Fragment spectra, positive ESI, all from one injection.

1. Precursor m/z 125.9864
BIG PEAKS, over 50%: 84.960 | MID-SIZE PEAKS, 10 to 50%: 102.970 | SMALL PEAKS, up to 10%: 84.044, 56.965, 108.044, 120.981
Likely calcium adduct ion: CaC3H4NO2+. Eluted at 231 s.

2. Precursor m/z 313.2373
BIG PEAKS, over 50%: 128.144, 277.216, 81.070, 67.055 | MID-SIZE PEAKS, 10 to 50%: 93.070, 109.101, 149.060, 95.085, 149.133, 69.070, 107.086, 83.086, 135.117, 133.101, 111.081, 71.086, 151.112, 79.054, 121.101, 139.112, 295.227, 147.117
Ion C18H33O4+, likely [M+H]+ of C18H32O4; structure open. Eluted at 231 s.
Annotated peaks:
- m/z 67.055 C5H7+
- m/z 69.070 C5H9+
- m/z 71.086 C5H11+
- m/z 79.054 C6H7+
- m/z 81.070 C6H9+
- m/z 83.086 C6H11+
- m/z 93.070 C7H9+
- m/z 95.085 C7H11+
- m/z 107.086 C8H11+
- m/z 109.101 C8H13+
- m/z 111.081 C7H11O+
- m/z 121.101 C9H13+ (C9H20O4 lost)
- m/z 133.101 C10H13+ (C8H20O4 lost)
- m/z 135.117 C10H15+ (C8H18O4 lost)
- m/z 139.112 C9H15O+ (C9H18O3 lost)
- m/z 147.117 C11H15+ (C7H18O4 lost)
- m/z 149.060 C9H9O2+ (C9H24O2 lost)
- m/z 149.133 C11H17+ (C7H16O4 lost)
- m/z 151.112 C10H15O+ (C8H18O3 lost)
- m/z 277.216 C18H29O2+ (2 H2O lost)
- m/z 295.227 C18H31O3+ (H2O lost)

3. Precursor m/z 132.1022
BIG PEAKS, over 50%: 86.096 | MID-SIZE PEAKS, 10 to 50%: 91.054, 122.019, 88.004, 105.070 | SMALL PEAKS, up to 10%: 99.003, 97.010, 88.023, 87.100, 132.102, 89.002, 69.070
[M+H]+ of C6H13NO2; a weak lead is Leucine, CC(C)CC(N)C(=O)O or something close to it. Eluted at 232 s.
Ranked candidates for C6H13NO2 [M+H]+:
- Leucine, CC(C)CC(N)C(=O)O 66%
- Isoleucine, CCC(C)C(N)C(=O)O 8%
- none of these 26%
Annotated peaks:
- m/z 69.070 C5H9+ (CH5NO2 lost)
- m/z 86.096 C5H12N+ (CH2O2 lost)
- m/z 132.102 C6H14NO2+ (precursor)

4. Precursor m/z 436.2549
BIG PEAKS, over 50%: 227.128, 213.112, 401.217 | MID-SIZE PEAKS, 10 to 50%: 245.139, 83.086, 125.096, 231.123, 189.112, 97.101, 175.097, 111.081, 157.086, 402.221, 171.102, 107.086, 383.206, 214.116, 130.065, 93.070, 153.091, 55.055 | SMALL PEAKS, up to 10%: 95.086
Tentative composition C20H38NO9+. Eluted at 233 s.
Annotated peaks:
- m/z 55.055 C4H7+
- m/z 83.086 C6H11+
- m/z 93.070 C7H9+
- m/z 95.086 C7H11+
- m/z 97.101 C7H13+
- m/z 107.086 C8H11+
- m/z 111.081 C7H11O+
- m/z 125.096 C8H13O+
- m/z 153.091 C9H13O2+
- m/z 157.086 C8H13O3+
- m/z 171.102 C9H15O3+
- m/z 175.097 C8H15O4+
- m/z 189.112 C9H17O4+
- m/z 213.112 C11H17O4+
- m/z 227.128 C12H19O4+
- m/z 231.123 C11H19O5+
- m/z 245.139 C12H21O5+ (C8H17NO4 lost)
- m/z 383.206 C20H31O7+ (2 H2O + NH3 lost)
- m/z 401.217 C20H33O8+ (H2O + NH3 lost)

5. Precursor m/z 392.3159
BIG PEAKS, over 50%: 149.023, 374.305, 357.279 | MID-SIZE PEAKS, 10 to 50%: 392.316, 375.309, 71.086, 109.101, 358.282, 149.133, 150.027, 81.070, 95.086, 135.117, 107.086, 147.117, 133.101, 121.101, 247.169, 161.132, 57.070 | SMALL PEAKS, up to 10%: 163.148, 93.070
[M+H]+ of C24H41NO3; a weak lead is CC(CCC(=O)O)C1CCC2C3C(O)CC4CC(N)CCC4(C)C3CCC12C or something close to it. Likely class: Steroids and steroid derivatives. Eluted at 235 s.
Ranked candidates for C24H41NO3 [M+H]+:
- CC(CCC(=O)O)C1CCC2C3C(O)CC4CC(N)CCC4(C)C3CCC12C 12%
- CC(CCC(=O)O)C1CCC2C3CCC4CC(N)CCC4(C)C3CC(O)C12C 8%
- none of these 80%
Annotated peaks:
- m/z 57.070 C4H9+
- m/z 71.086 C5H11+
- m/z 81.070 C6H9+
- m/z 93.070 C7H9+
- m/z 95.086 C7H11+
- m/z 107.086 C8H11+
- m/z 109.101 C8H13+
- m/z 121.101 C9H13+
- m/z 133.101 C10H13+
- m/z 135.117 C10H15+
- m/z 147.117 C11H15+
- m/z 149.023 C8H5O3+
- m/z 149.133 C11H17+
- m/z 161.132 C12H17+
- m/z 163.148 C12H19+
- m/z 247.169 C16H23O2+ (C8H19NO lost)
- m/z 357.279 C24H37O2+ (H2O + NH3 lost)
- m/z 374.305 C24H40NO2+ (H2O lost)
- m/z 392.316 C24H42NO3+ (precursor)

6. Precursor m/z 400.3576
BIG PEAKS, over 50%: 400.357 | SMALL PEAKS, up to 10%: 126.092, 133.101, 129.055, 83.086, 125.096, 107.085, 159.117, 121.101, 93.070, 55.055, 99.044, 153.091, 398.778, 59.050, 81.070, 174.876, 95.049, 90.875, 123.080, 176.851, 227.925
Tentative composition C27H46NO+. Eluted at 236 s.
Ranked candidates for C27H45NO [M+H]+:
- CC(C)CCCC(C)C1CCC2C3CCC4CC(=NO)C=CC4(C)C3CCC12C 14%
- CC(C)CCC1OC2CC3C4CCC5=CC(N)CCC5(C)C4CCC3(C)C2C1C 7%
- CC(C)CCCC(C)C1CCC2C3C(C)NC4=CC(=O)CCC4(C)C3CCC12C 7%
- CC(C)CCC1OC2CC3C4CCC5=CCCC(N)C5(C)C4CCC3(C)C2C1C 5%
- none of these 67%
Annotated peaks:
- m/z 55.055 C4H7+
- m/z 59.050 C3H7O+
- m/z 81.070 C6H9+
- m/z 83.086 C6H11+
- m/z 93.070 C7H9+
- m/z 95.049 C6H7O+
- m/z 107.085 C8H11+
- m/z 121.101 C9H13+
- m/z 123.080 C8H11O+
- m/z 125.096 C8H13O+
- m/z 126.092 C7H12NO+
- m/z 133.101 C10H13+
- m/z 159.117 C12H15+
- m/z 400.357 C27H46NO+ (precursor)

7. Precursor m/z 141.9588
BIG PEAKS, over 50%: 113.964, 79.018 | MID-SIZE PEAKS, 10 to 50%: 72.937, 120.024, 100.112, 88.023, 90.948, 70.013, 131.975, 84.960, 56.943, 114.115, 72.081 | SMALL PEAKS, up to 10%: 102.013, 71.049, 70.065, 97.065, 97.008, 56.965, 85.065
Likely iron adduct ion: FeC3H4NO2+. Eluted at 237 s.

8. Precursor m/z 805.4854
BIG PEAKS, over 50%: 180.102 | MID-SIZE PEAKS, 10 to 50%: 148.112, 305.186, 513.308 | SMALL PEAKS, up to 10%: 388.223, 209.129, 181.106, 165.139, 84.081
Small ions: 165.139 C10H17N2+, 148.112 C10H14N+, 84.081 C5H10N+. Eluted at 237 s.

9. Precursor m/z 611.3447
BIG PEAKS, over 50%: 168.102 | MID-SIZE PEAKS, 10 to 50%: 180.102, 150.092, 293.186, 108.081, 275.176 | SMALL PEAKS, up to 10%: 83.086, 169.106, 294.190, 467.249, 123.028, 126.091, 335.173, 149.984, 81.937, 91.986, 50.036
Ion C33H47N4O7+, likely [M+H]+ of C33H46N4O7; structure open. Likely class: Tetrapyrroles and derivatives. Eluted at 238 s.
Annotated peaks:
- m/z 83.086 C6H11+
- m/z 108.081 C7H10N+
- m/z 123.028 C3H7O5+
- m/z 126.091 C7H12NO+
- m/z 150.092 C9H12NO+
- m/z 168.102 C9H14NO2+
- m/z 180.102 C10H14NO2+
- m/z 275.176 C16H23N2O2+
- m/z 293.186 C16H25N2O3+
- m/z 467.249 C22H35N4O7+ (C11H12 lost)

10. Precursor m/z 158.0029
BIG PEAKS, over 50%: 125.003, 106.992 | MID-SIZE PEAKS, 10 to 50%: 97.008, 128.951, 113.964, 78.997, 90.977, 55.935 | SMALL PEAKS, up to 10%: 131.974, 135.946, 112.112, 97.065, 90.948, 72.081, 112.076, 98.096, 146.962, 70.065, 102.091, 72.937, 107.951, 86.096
No annotation. Eluted at 238 s.

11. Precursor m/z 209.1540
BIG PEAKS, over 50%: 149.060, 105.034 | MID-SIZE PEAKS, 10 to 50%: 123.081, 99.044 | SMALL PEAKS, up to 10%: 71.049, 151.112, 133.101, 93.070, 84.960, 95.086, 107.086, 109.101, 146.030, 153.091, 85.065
Tentative composition C13H21O2+. Much of the strong signal is not assigned to this ion. Eluted at 239 s.

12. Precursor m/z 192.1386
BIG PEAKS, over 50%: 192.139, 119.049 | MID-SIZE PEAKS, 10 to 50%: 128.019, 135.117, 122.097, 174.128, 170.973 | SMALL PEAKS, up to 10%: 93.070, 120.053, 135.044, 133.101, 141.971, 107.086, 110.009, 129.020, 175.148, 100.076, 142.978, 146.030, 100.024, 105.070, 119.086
Ion C12H18NO+, likely [M+H]+ of C12H17NO; structure open. Eluted at 240 s.
Ranked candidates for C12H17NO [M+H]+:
- DEET, CCN(CC)C(=O)c1cccc(C)c1 28%
- N,N-diethyl-4-methylbenzamide, CCN(CC)C(=O)c1ccc(C)cc1 8%
- none of these 64%
Annotated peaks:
- m/z 93.070 C7H9+ (C5H9NO lost)
- m/z 100.076 C5H10NO+ (C7H8 lost)
- m/z 105.070 C8H9+ (C4H9NO lost)
- m/z 107.086 C8H11+ (C4H7NO lost)
- m/z 119.049 C8H7O+ (C4H11N lost)
- m/z 119.086 C9H11+ (C3H7NO lost)
- m/z 122.097 C8H12N+ (C4H6O lost)
- m/z 133.101 C10H13+ (C2H5NO lost)
- m/z 135.117 C10H15+ (C2H3NO lost)
- m/z 174.128 C12H16N+ (H2O lost)
- m/z 192.139 C12H18NO+ (precursor)

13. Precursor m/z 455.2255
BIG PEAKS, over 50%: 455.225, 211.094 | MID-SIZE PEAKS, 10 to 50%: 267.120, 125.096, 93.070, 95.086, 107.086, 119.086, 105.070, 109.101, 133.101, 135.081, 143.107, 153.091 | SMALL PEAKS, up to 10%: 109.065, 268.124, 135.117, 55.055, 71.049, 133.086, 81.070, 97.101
Tentative composition C21H36NaO9+. Eluted at 240 s.
Annotated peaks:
- m/z 55.055 C4H7+
- m/z 71.049 C4H7O+
- m/z 81.070 C6H9+
- m/z 93.070 C7H9+
- m/z 95.086 C7H11+
- m/z 97.101 C7H13+
- m/z 105.070 C8H9+
- m/z 107.086 C8H11+
- m/z 109.065 C7H9O+
- m/z 109.101 C8H13+
- m/z 119.086 C9H11+
- m/z 125.096 C8H13O+
- m/z 133.086 C6H13O3+
- m/z 133.101 C10H13+
- m/z 135.081 C9H11O+
- m/z 135.117 C10H15+
- m/z 143.107 C8H15O2+
- m/z 153.091 C9H13O2+
- m/z 211.094 C9H16NaO4+
- m/z 267.120 C12H20NaO5+ (C9H16O4 lost)
- m/z 455.225 C21H36NaO9+ (precursor)

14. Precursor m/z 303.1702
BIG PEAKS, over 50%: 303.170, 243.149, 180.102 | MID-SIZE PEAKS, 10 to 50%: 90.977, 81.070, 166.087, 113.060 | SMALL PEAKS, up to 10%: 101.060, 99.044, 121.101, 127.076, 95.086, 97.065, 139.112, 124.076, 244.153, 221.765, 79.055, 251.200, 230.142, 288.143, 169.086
Ion C17H23N2O3+, likely [M+H]+ of C17H22N2O3; structure open. This scan alone may not settle the call. Eluted at 241 s.
Ranked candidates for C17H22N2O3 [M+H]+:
- CCC1=C(C)C(=O)NC1=Cc1[nH]c(C)c(CCC(=O)O)c1C 23%
- none of these 77%
Annotated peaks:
- m/z 79.055 C6H7+
- m/z 81.070 C6H9+
- m/z 95.086 C7H11+
- m/z 97.065 C6H9O+
- m/z 99.044 C5H7O2+
- m/z 101.060 C5H9O2+
- m/z 113.060 C6H9O2+ (C11H14N2O lost)
- m/z 121.101 C9H13+ (C8H10N2O3 lost)
- m/z 124.076 C7H10NO+ (C10H13NO2 lost)
- m/z 127.076 C7H11O2+ (C10H12N2O lost)
- m/z 139.112 C9H15O+ (C8H8N2O2 lost)
- m/z 166.087 C9H12NO2+ (C8H11NO lost)
- m/z 169.086 C9H13O3+ (C8H10N2 lost)
- m/z 180.102 C10H14NO2+ (C7H9NO lost)
- m/z 243.149 C15H19N2O+ (C2H4O2 lost)
- m/z 303.170 C17H23N2O3+ (precursor)

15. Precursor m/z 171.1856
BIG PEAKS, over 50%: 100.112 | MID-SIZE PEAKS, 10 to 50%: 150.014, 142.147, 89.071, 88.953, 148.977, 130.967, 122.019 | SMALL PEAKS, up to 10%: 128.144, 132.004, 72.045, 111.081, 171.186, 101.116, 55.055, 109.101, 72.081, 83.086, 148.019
Ion C10H23N2+, likely [M+H]+ of C10H22N2; structure open. This scan alone may not settle the call. Eluted at 242 s.
Ranked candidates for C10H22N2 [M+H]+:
- N,N,N',N'-tetraethylethene-1,2-diamine, CCN(C=CN(CC)CC)CC 16%
- none of these 84%
Annotated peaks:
- m/z 55.055 C4H7+ (C6H16N2 lost)
- m/z 72.081 C4H10N+ (C6H13N lost)
- m/z 83.086 C6H11+ (C4H12N2 lost)
- m/z 100.112 C6H14N+ (C4H9N lost)
- m/z 128.144 C8H18N+ (C2H5N lost)
- m/z 171.186 C10H23N2+ (precursor)

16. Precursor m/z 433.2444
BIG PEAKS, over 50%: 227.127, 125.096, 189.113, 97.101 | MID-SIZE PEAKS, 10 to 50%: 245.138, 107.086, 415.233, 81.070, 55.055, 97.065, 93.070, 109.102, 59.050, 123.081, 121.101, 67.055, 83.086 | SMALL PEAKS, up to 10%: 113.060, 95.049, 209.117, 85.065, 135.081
Tentative composition C21H37O9+. Eluted at 244 s.
Annotated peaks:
- m/z 55.055 C4H7+
- m/z 59.050 C3H7O+
- m/z 67.055 C5H7+
- m/z 81.070 C6H9+
- m/z 83.086 C6H11+
- m/z 85.065 C5H9O+
- m/z 93.070 C7H9+
- m/z 95.049 C6H7O+
- m/z 97.065 C6H9O+
- m/z 97.101 C7H13+
- m/z 107.086 C8H11+
- m/z 109.102 C8H13+
- m/z 113.060 C6H9O2+
- m/z 121.101 C9H13+
- m/z 123.081 C8H11O+
- m/z 125.096 C8H13O+
- m/z 135.081 C9H11O+
- m/z 189.113 C9H17O4+
- m/z 209.117 C12H17O3+
- m/z 227.127 C12H19O4+
- m/z 245.138 C12H21O5+ (C9H16O4 lost)
- m/z 415.233 C21H35O8+ (H2O lost)

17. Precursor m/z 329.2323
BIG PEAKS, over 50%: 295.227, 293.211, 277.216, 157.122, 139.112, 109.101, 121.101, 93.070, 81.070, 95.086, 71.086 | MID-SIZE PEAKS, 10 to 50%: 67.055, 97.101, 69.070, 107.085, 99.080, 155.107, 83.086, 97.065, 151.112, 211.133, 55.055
Ion C18H33O5+, likely [M+H]+ of C18H32O5; structure open. Eluted at 245 s.
Annotated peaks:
- m/z 55.055 C4H7+
- m/z 67.055 C5H7+
- m/z 69.070 C5H9+
- m/z 71.086 C5H11+
- m/z 81.070 C6H9+
- m/z 83.086 C6H11+
- m/z 93.070 C7H9+
- m/z 95.086 C7H11+
- m/z 97.065 C6H9O+
- m/z 97.101 C7H13+
- m/z 99.080 C6H11O+
- m/z 107.085 C8H11+
- m/z 109.101 C8H13+
- m/z 121.101 C9H13+
- m/z 139.112 C9H15O+ (C9H18O4 lost)
- m/z 151.112 C10H15O+ (C8H18O4 lost)
- m/z 155.107 C9H15O2+ (C9H18O3 lost)
- m/z 157.122 C9H17O2+ (C9H16O3 lost)
- m/z 211.133 C12H19O3+ (C6H14O2 lost)
- m/z 293.211 C18H29O3+ (2 H2O lost)

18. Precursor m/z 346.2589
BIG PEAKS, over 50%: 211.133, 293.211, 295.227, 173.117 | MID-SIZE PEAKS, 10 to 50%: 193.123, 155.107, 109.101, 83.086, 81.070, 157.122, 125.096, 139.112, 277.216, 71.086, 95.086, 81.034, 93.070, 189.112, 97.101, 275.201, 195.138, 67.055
Ion C18H36NO5+, likely [M+NH4]+ of C18H32O5; structure open. Eluted at 247 s.
Annotated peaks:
- m/z 67.055 C5H7+
- m/z 71.086 C5H11+
- m/z 81.034 C5H5O+
- m/z 81.070 C6H9+
- m/z 83.086 C6H11+
- m/z 93.070 C7H9+
- m/z 95.086 C7H11+
- m/z 97.101 C7H13+
- m/z 109.101 C8H13+
- m/z 125.096 C8H13O+
- m/z 139.112 C9H15O+
- m/z 155.107 C9H15O2+ (C9H21NO3 lost)
- m/z 157.122 C9H17O2+ (C9H19NO3 lost)
- m/z 173.117 C9H17O3+ (C9H19NO2 lost)
- m/z 189.112 C9H17O4+ (C9H19NO lost)
- m/z 275.201 C18H27O2+ (H9NO3 lost)
- m/z 293.211 C18H29O3+ (2 H2O + NH3 lost)

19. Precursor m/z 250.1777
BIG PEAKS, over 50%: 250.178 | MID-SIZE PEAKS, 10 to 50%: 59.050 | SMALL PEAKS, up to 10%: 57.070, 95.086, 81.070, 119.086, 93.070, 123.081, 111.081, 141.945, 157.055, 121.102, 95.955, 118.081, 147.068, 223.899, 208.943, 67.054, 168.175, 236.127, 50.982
Small ions: 111.081 C7H11O+, 95.086 C7H11+, 81.070 C6H9+, 67.054 C5H7+, 59.050 C3H7O+, 57.070 C4H9+. Eluted at 248 s.

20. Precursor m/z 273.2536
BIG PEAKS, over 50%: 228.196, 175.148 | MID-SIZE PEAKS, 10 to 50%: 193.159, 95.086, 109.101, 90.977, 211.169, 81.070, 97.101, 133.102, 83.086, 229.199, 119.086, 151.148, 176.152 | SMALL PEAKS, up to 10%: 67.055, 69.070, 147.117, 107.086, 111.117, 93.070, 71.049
Losses from the precursor: C2H7N to 228.196. Small ions: 151.148 C11H19+, 111.117 C8H15+, 109.101 C8H13+, 97.101 C7H13+, 95.086 C7H11+, 83.086 C6H11+, 81.070 C6H9+, 71.049 C4H7O+, 69.070 C5H9+, 67.055 C5H7+. Tentative formulas, best first: C15H33N2O2+ (score 0.15, explains 66%). Eluted at 248 s.

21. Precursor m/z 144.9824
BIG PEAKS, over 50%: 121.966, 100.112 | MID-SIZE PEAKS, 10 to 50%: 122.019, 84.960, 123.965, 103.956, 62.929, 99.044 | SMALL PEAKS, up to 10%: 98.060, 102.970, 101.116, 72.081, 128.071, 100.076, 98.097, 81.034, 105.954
Likely inorganic or metal-containing ion. This scan alone may not settle the call. Eluted at 248 s.

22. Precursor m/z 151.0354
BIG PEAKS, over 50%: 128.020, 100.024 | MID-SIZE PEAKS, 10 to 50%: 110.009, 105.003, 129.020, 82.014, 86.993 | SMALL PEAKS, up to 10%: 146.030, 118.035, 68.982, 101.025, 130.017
Likely magnesium adduct ion: MgC5H7N2O2+. Eluted at 248 s.

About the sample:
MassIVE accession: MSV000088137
